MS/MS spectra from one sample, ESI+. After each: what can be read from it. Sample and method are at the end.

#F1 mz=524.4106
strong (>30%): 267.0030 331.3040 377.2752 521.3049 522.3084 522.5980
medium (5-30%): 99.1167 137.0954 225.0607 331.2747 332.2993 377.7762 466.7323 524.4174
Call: By mass alone: 99.1167 C7H15+. Retention time: 11.4 min.

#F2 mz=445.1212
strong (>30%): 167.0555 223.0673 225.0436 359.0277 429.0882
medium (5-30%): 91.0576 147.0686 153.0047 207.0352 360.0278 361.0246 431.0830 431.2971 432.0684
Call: Likely siloxane background ion. This scan alone may not settle the call. Retention time: 11.5 min.

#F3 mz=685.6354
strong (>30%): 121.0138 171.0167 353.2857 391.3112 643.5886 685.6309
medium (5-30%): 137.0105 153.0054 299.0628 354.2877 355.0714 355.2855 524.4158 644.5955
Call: Mass differences fit C3H6 to 643.5886. Retention time: 11.5 min.

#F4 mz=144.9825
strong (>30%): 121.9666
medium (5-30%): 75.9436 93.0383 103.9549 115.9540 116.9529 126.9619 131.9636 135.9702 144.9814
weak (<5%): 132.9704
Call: Reads as iron adduct ion (FeC3H7NO2+). Retention time: 11.5 min.

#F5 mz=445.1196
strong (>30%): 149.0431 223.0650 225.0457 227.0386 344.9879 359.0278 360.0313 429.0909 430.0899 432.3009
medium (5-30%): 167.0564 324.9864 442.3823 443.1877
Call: Likely siloxane background ion. This scan alone may not settle the call. Retention time: 11.5 min.

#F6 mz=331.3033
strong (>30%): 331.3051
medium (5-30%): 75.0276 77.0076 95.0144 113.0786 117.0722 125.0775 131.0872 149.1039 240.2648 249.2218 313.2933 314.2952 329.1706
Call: Mass differences fit H2O to 313.2933. Retention time: 11.5 min.

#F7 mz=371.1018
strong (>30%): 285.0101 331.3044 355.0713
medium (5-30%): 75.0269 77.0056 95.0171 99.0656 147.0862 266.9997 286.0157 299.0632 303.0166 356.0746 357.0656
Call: By mass alone: 99.0656 C3H7N4+. Retention time: 11.6 min.

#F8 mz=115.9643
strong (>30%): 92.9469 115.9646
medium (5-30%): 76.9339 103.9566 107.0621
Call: Likely inorganic or metal-containing ion. Retention time: 11.6 min.

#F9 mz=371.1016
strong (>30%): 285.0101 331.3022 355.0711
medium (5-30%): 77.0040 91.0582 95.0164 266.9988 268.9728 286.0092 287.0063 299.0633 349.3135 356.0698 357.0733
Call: Likely siloxane background ion. Retention time: 11.6 min.

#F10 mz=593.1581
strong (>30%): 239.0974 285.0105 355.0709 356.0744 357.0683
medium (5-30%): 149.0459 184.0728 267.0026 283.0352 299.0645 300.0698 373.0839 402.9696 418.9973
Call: Likely siloxane background ion. This scan alone may not settle the call. Retention time: 11.6 min.

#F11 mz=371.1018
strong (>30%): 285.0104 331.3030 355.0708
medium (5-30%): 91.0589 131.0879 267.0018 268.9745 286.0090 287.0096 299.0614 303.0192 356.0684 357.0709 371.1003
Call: Likely siloxane background ion. Retention time: 11.6 min.

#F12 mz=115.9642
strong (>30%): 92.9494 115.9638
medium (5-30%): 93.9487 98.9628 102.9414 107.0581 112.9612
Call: Likely inorganic or metal-containing ion. This scan alone may not settle the call. Retention time: 11.7 min.

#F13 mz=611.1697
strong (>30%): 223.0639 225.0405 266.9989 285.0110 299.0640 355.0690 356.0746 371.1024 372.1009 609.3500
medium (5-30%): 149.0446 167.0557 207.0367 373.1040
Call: Likely siloxane background ion. Retention time: 11.7 min.

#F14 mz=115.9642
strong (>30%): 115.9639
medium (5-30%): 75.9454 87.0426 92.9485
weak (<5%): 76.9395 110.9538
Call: Likely inorganic or metal-containing ion. Retention time: 11.7 min.

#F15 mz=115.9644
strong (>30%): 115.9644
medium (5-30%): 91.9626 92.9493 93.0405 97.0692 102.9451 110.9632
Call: Likely inorganic or metal-containing ion. Retention time: 11.7 min.

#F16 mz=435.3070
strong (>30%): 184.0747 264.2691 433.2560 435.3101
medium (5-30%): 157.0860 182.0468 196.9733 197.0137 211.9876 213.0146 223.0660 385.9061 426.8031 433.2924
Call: By mass alone: 157.0860 C8H13O3+. Retention time: 11.8 min.

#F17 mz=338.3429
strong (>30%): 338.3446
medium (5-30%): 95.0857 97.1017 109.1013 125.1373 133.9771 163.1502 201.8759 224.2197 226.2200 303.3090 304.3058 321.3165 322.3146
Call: Candidate ion formulas, none certain: C22H44NO+ (31% of fragment height). The first would be C22H43NO as [M+H]+. If C22H44NO+: assigned ions: 321.3165 C22H41O+, 109.1013 C8H13+, 97.1017 C7H13+, 95.0857 C7H11+. Mass differences fit NH3 to 321.3165. Retention time: 11.8 min.

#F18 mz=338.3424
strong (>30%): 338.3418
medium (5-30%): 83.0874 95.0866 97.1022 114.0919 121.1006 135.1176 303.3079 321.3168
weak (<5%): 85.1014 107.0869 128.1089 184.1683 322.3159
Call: Likely the lipid FA 22:1 amide (C22H43NO, [M+H]+). Retention time: 11.8 min.

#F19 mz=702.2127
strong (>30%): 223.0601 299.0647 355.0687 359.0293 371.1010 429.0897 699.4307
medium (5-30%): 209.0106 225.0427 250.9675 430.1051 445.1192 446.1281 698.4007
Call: Likely siloxane background ion. This scan alone may not settle the call. Retention time: 11.8 min.

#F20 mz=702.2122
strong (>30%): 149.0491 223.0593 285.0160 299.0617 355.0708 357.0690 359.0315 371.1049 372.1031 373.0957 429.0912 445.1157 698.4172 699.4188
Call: Likely siloxane background ion. This scan alone may not settle the call. Retention time: 11.8 min.

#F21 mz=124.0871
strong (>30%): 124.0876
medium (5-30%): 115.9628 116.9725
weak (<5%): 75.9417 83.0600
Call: Tentative composition C6H10N3+. Retention time: 11.9 min.

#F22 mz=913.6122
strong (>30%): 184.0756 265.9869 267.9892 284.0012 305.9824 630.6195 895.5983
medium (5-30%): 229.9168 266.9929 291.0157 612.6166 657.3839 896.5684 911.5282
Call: Mass differences fit H2O to 895.5983. Retention time: 12.0 min.

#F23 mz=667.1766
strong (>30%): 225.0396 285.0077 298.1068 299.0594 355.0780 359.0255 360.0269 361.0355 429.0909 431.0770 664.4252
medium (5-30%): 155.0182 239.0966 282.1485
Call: Likely siloxane background ion. This scan alone may not settle the call. Retention time: 12.0 min.

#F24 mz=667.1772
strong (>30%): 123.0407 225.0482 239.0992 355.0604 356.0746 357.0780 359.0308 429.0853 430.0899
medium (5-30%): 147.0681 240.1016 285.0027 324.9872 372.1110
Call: Likely siloxane background ion. This scan alone may not settle the call. Retention time: 12.1 min.

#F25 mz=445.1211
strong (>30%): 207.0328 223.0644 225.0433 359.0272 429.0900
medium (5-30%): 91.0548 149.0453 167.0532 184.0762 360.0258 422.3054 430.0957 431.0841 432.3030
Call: By mass alone: 91.0548 C7H7+. Retention time: 12.1 min.

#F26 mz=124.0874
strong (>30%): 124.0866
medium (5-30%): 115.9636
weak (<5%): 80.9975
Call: Tentative composition C6H10N3+. This scan alone may not settle the call. Retention time: 12.1 min.

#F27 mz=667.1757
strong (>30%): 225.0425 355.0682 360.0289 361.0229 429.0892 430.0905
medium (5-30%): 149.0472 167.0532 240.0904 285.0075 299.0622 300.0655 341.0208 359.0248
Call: Likely siloxane background ion. This scan alone may not settle the call. Retention time: 12.1 min.

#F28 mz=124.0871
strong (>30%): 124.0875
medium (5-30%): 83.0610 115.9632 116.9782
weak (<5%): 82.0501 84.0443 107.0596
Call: Tentative composition C6H10N3+. This scan alone may not settle the call. Retention time: 12.1 min.

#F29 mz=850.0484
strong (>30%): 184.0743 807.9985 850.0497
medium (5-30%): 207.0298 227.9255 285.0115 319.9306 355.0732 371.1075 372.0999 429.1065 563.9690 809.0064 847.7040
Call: Mass differences fit C3H6 to 807.9985. Retention time: 12.1 min.

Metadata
Mass spectrometer: maXis 4G
Run type: blank
Study: Nobel twin study blood plasma
